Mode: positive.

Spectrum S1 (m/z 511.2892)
59.072/49
80.911/9
277.180/31 <C17H25O3+>
306.068/7
411.238/8 <C23H31N4O3+ (loss of C3H9NaO2)>
483.290/9
511.286/100 <C26H40N4NaO5+ (precursor)>
Interpretation: Best ion formula, uncertain: C26H40N4NaO5+. Another ion of the same compound would help confirm this. RT 550 s.

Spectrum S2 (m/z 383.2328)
55.017/25 <C3H3O+>
68.049/18 <C4H6N+>
93.073/3
94.066/18 <C6H8N+>
96.044/100 <C5H6NO+>
96.074/3
96.098/3
97.075/10 <C5H9N2+>
123.045/5
164.033/14 <C8H6NO3+>
166.050/15 <C8H8NO3+>
208.110/7
223.098/8
Interpretation: Best ion formula, uncertain: C23H31N2O3+. This scan alone may not settle the call. RT 552 s.

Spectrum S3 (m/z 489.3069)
71.993/2
72.081/31 <C4H10N+>
86.056/5
86.097/100 <C5H12N+>
100.112/5 <C6H14N+>
119.049/7 <C8H7O+>
126.088/2
136.076/55 <C8H10NO+>
185.163/8
199.180/14 <C11H23N2O+>
206.195/3
217.120/13 <C12H15N3O+•>
235.141/7
249.125/2
249.159/26 <C14H21N2O2+>
444.257/4
Interpretation: Best ion formula, uncertain: C26H41N4O5+. RT 548 s.

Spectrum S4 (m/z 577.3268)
44.049/4
88.039/3
100.112/82 <C6H14N+>
130.065/8 <C9H8N+>
146.117/100 <C7H16NO2+>
167.073/3
179.108/4
184.110/2
196.114/3
201.090/4 <C13H13O2+>
208.110/8
213.090/3
234.093/3
247.167/2
305.117/3
315.161/4
328.132/3
328.167/6
341.138/4
356.164/18 <C24H22NO2+>
374.173/13 <C24H24NO3+>
413.480/3
Interpretation: [M+H]+ of C34H44N2O6; best candidate, uncertain: 14-(N,N-dimethyl-valyloxy)paspalinine, CC(C)C(C(=O)OC1CC2Cc3c([nH]c4ccccc34)C2(C)C2(C)CCC34OC(C(=O)C=C3C12O)C(C)(C)O4)N(C)C. RT 566 s.
Ranked candidates for C34H44N2O6 [M+H]+: 14-(N,N-dimethyl-valyloxy)paspalinine, CC(C)C(C(=O)OC1CC2Cc3c([nH]c4ccccc34)C2(C)C2(C)CCC34OC(C(=O)C=C3C12O)C(C)(C)O4)N(C)C 52%; something else 48%

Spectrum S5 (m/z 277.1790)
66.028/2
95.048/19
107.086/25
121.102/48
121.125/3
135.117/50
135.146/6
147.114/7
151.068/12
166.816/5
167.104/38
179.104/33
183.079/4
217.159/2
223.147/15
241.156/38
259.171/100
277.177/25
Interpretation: Best ion formula, uncertain: C17H25O3+. RT 548 s.

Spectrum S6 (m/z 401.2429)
41.037/8
43.053/15
55.054/9 <C4H7+>
68.049/49 <C4H6N+>
79.054/6 <C6H7+>
91.054/12 <C7H7+>
96.044/100 <C5H6NO+>
107.048/7 <C7H7O+>
122.059/9 <C7H8NO+>
131.049/14 <C9H7O+>
131.087/25
138.018/8 <C6H4NO3+>
147.114/9
155.083/13
157.064/7 <C11H9O+>
164.035/75 <C8H6NO3+>
165.068/10
166.050/8 <C8H8NO3+>
196.076/9 <C13H10NO+>
204.066/13 <C11H10NO3+ (loss of C12H23NO)>
211.071/12 <C9H11N2O4+ (loss of C14H22)>
231.090/13
Interpretation: Best ion formula, uncertain: C23H33N2O4+. RT 551 s.

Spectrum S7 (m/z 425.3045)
43.017/29
55.054/27 <C4H7+>
69.069/29 <C5H9+>
81.070/61 <C6H9+>
95.085/42 <C7H11+>
105.069/90 <C8H9+>
107.085/65 <C8H11+>
117.071/45
129.069/92 <C10H9+>
133.100/41
143.085/55 <C11H11+>
154.079/27
155.086/100 <C12H11+>
161.132/34 <C12H17+>
169.101/38 <C13H13+>
170.110/25
183.116/41 <C14H15+>
197.132/54 <C15H17+>
211.147/32 <C16H19+>
225.161/60
251.180/32 <C19H23+ (loss of C9H18O3)>
333.257/29 <C25H33+ (loss of C3H8O3)>
Interpretation: Best ion formula, uncertain: C28H41O3+. RT 560 s.

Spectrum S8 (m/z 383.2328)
109.101/13 <C8H13+>
115.084/18
133.102/45 <C10H13+>
139.086/22 <C7H11N2O+>
140.068/15
143.085/16 <C11H11+>
147.116/14 <C11H15+>
151.058/14
165.067/15
167.085/13 <C13H11+>
183.077/42 <C8H11N2O3+>
185.132/74 <C14H17+ (loss of C9H14N2O3)>
199.111/19 <C14H15O+ (loss of C9H16N2O2)>
199.147/47
218.080/15 <C12H12NO3+ (loss of C11H19N)>
227.143/100 <C16H19O+ (loss of C7H12N2O2)>
244.098/14
348.196/24 <C23H26NO2+ (loss of H2O + NH3)>
365.222/25 <C23H29N2O2+ (loss of H2O)>
365.247/16
366.205/22 <C23H28NO3+ (loss of NH3)>
383.234/47 <C23H31N2O3+ (precursor)>
Interpretation: Best ion formula, uncertain: C23H31N2O3+. RT 560 s.

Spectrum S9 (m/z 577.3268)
44.049/4
100.112/100 <C6H14N+>
130.065/5 <C9H8N+>
146.117/65 <C7H16NO2+>
170.095/3
172.076/5 <C11H10NO+>
184.112/4 <C13H14N+>
186.090/2
187.074/3
199.075/3
201.091/3
272.144/4
315.160/3
328.169/3
342.148/4 <C23H20NO2+>
356.166/12
374.175/13 <C24H24NO3+>
Interpretation: [M+H]+ of C34H44N2O6; best candidate, uncertain: 14-(N,N-dimethyl-valyloxy)paspalinine, CC(C)C(C(=O)OC1CC2Cc3c([nH]c4ccccc34)C2(C)C2(C)CCC34OC(C(=O)C=C3C12O)C(C)(C)O4)N(C)C. RT 562 s.
Ranked candidates for C34H44N2O6 [M+H]+: 14-(N,N-dimethyl-valyloxy)paspalinine, CC(C)C(C(=O)OC1CC2Cc3c([nH]c4ccccc34)C2(C)C2(C)CCC34OC(C(=O)C=C3C12O)C(C)(C)O4)N(C)C 53%; something else 47%

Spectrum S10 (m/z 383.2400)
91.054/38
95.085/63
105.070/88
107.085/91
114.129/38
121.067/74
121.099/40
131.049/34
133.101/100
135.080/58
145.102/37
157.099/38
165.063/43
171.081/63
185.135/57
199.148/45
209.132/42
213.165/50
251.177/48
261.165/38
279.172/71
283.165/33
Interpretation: Small ions: 133.101 C10H13+, 107.085 C8H11+, 105.070 C8H9+, 95.085 C7H11+, 91.054 C7H7+. RT 566 s.

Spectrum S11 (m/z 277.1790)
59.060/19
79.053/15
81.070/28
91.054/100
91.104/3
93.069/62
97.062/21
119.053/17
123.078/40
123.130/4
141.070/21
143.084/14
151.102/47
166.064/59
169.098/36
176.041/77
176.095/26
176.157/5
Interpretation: Best ion formula, uncertain: C17H25O3+. RT 548 s.

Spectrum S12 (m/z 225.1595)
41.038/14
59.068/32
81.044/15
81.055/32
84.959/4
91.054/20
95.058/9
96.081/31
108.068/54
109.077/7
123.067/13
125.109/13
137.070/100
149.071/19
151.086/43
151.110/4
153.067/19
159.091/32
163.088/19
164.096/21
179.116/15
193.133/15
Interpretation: Best ion formula, uncertain: C12H21N2O2+. RT 548 s.

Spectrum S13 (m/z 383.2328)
109.101/18 <C8H13+>
115.086/11 <C5H11N2O+>
119.046/13
120.080/12 <C8H10N+>
121.064/22 <C8H9O+>
121.099/16
133.100/34 <C10H13+>
139.085/20 <C7H11N2O+>
145.100/18 <C11H13+>
185.134/46
199.147/19 <C15H19+ (loss of C8H12N2O3)>
223.145/13
227.142/100 <C16H19O+ (loss of C7H12N2O2)>
253.192/12
319.240/17
347.208/22
347.236/34
348.194/12 <C23H26NO2+ (loss of H2O + NH3)>
365.220/15
365.247/47
366.207/41
383.230/24 <C23H31N2O3+ (precursor)>
Interpretation: Best ion formula, uncertain: C23H31N2O3+. RT 563 s.

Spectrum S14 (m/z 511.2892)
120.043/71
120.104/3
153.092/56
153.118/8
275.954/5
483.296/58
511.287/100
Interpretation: Best ion formula, uncertain: C26H40N4NaO5+. Another ion of the same compound would help confirm this. RT 551 s.

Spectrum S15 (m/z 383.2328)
41.037/29
53.001/22 <C3HO+>
55.053/22
67.053/43
70.065/100 <C4H8N+>
77.039/59 <C6H5+>
79.054/50 <C6H7+>
91.054/41 <C7H7+>
95.085/22 <C7H11+>
96.044/29 <C5H6NO+>
97.077/26 <C5H9N2+>
105.069/42 <C8H9+>
107.049/22 <C7H7O+>
117.069/24 <C9H9+>
121.064/20 <C8H9O+>
123.044/24 <C7H7O2+>
133.100/24 <C10H13+>
141.073/36
142.077/32 <C11H10+•>
157.102/41
179.085/40 <C14H11+>
264.103/21
Interpretation: Best ion formula, uncertain: C23H31N2O3+. This scan alone may not settle the call. RT 560 s.

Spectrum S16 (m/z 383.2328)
43.017/57
55.054/90 <C4H7+>
67.054/34 <C5H7+>
70.064/97 <C4H8N+>
79.054/53 <C6H7+>
91.053/41
93.069/35 <C7H9+>
96.044/50 <C5H6NO+>
97.075/37 <C5H9N2+>
105.069/75 <C8H9+>
107.049/100 <C7H7O+>
123.044/35 <C7H7O2+>
131.084/33 <C10H11+>
133.100/56
141.070/41 <C11H9+>
151.052/32
156.092/72 <C12H12+•>
165.065/53 <C8H9N2O2+>
170.107/45
171.117/42 <C13H15+>
181.100/37 <C14H13+>
199.112/46 <C14H15O+ (loss of C9H16N2O2)>
Interpretation: Best ion formula, uncertain: C23H31N2O3+. This scan alone may not settle the call. RT 563 s.

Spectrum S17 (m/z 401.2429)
70.065/8 <C4H8N+>
83.085/13 <C6H11+>
86.058/5
96.044/14 <C5H6NO+>
127.053/5
131.085/6 <C10H11+>
160.111/7 <C11H14N+>
161.133/12 <C12H17+>
164.034/100 <C8H6NO3+>
166.051/18 <C8H8NO3+>
180.065/6 <C9H10NO3+>
187.148/8 <C14H19+>
192.064/5
201.165/5
207.114/6
213.093/7
218.081/5 <C12H12NO3+ (loss of C11H21NO)>
239.092/6
242.082/24 <C14H12NO3+ (loss of C9H21NO)>
302.187/5
338.210/6 <C22H28NO2+ (loss of CH5NO2)>
366.206/52 <C23H28NO3+ (loss of H2O + NH3)>
Interpretation: Best ion formula, uncertain: C23H33N2O4+. RT 555 s.

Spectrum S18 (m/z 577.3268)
58.065/4
100.112/20 <C6H14N+>
130.066/5
144.101/3
146.117/100 <C7H16NO2+>
208.111/7 <C15H14N+>
326.111/3
356.165/3
374.176/15 <C24H24NO3+>
414.207/19 <C27H28NO3+ (loss of C7H17NO3)>
432.217/15 <C27H30NO4+ (loss of C7H15NO2)>
519.284/6 <C31H39N2O5+ (loss of C3H6O)>
577.329/65 <C34H45N2O6+ (precursor)>
Interpretation: Likely formula C34H44N2O6 ([M+H]+, ion C34H45N2O6+). Class: Naphthopyrans. RT 566 s.
Ranked candidates for C34H44N2O6 [M+H]+: 14-(N,N-dimethyl-valyloxy)paspalinine, CC(C)C(C(=O)OC1CC2Cc3c([nH]c4ccccc34)C2(C)C2(C)CCC34OC(C(=O)C=C3C12O)C(C)(C)O4)N(C)C 49%; CNC(CC(C)C)C(=O)OC1CC2Cc3c([nH]c4ccccc34)C2(C)C2(C)CCC34OC(C(=O)C=C3C12O)C(C)(C)O4 (in silico) 4%; something else 47%

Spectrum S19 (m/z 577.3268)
41.037/3
42.033/3
58.065/3
100.112/100 <C6H14N+>
130.064/5 <C9H8N+>
146.117/53 <C7H16NO2+>
157.097/3
172.076/7 <C11H10NO+>
183.080/3
186.091/3
201.091/4 <C13H13O2+>
208.112/3
212.107/3
299.124/3
300.135/3
326.117/3
328.172/4
330.147/3
356.165/15 <C24H22NO2+>
360.158/4 <C23H22NO3+>
374.175/7 <C24H24NO3+>
414.209/4
Interpretation: [M+H]+ of C34H44N2O6; best candidate, uncertain: 14-(N,N-dimethyl-valyloxy)paspalinine, CC(C)C(C(=O)OC1CC2Cc3c([nH]c4ccccc34)C2(C)C2(C)CCC34OC(C(=O)C=C3C12O)C(C)(C)O4)N(C)C. RT 564 s.
Ranked candidates for C34H44N2O6 [M+H]+: 14-(N,N-dimethyl-valyloxy)paspalinine, CC(C)C(C(=O)OC1CC2Cc3c([nH]c4ccccc34)C2(C)C2(C)CCC34OC(C(=O)C=C3C12O)C(C)(C)O4)N(C)C 52%; something else 48%

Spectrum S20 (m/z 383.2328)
64.060/6
157.097/11 <C7H13N2O2+>
164.037/15
166.050/13 <C8H8NO3+>
171.032/5
183.078/16
203.952/5
217.124/17
239.017/2
242.113/3
274.091/9
277.151/8
292.128/13
309.132/17
347.240/3
366.206/100 <C23H28NO3+ (loss of NH3)>
367.210/11
367.296/3
Interpretation: Best ion formula, uncertain: C23H31N2O3+. RT 552 s.

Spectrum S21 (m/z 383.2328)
105.069/18
107.048/50 <C7H7O+>
107.084/17
109.101/14 <C8H13+>
115.087/19 <C5H11N2O+>
119.049/16 <C8H7O+>
119.084/22
121.064/24 <C8H9O+>
121.102/17
124.002/15
133.101/77 <C10H13+>
143.086/20 <C11H11+>
164.033/25 <C8H6NO3+>
165.064/19
166.049/59 <C8H8NO3+>
183.074/15
184.087/18
185.096/29 <C13H13O+ (loss of C10H18N2O2)>
185.133/100 <C14H17+ (loss of C9H14N2O3)>
199.149/14 <C15H19+ (loss of C8H12N2O3)>
209.133/21 <C16H17+ (loss of C7H14N2O3)>
227.143/33 <C16H19O+ (loss of C7H12N2O2)>
Interpretation: Best ion formula, uncertain: C23H31N2O3+. This scan alone may not settle the call. RT 560 s.

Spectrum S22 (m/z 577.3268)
100.112/16 <C6H14N+>
130.065/2
146.117/100 <C7H16NO2+>
315.160/4
356.164/10 <C24H22NO2+>
360.162/3
374.176/14 <C24H24NO3+>
414.205/20 <C27H28NO3+ (loss of C7H17NO3)>
432.217/13 <C27H30NO4+ (loss of C7H15NO2)>
519.284/16 <C31H39N2O5+ (loss of C3H6O)>
577.326/42 <C34H45N2O6+ (precursor)>
Interpretation: Likely formula C34H44N2O6 ([M+H]+, ion C34H45N2O6+). Class: Naphthopyrans. RT 562 s.
Ranked candidates for C34H44N2O6 [M+H]+: 14-(N,N-dimethyl-valyloxy)paspalinine, CC(C)C(C(=O)OC1CC2Cc3c([nH]c4ccccc34)C2(C)C2(C)CCC34OC(C(=O)C=C3C12O)C(C)(C)O4)N(C)C 49%; CNC(CC(C)C)C(=O)OC1CC2Cc3c([nH]c4ccccc34)C2(C)C2(C)CCC34OC(C(=O)C=C3C12O)C(C)(C)O4 (in silico) 4%; something else 47%

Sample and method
Sample origin: Aspergillus section Flavi
Acquired on: Agilent Quadrupole Time-of-Flight LC/MS
Sample: material: agar culture plugs; medium: Czapek yeast agar (CYA); time: 7 days; extract: isopropanol:ethyl acetate (1:3) with 1% formic acid
Title: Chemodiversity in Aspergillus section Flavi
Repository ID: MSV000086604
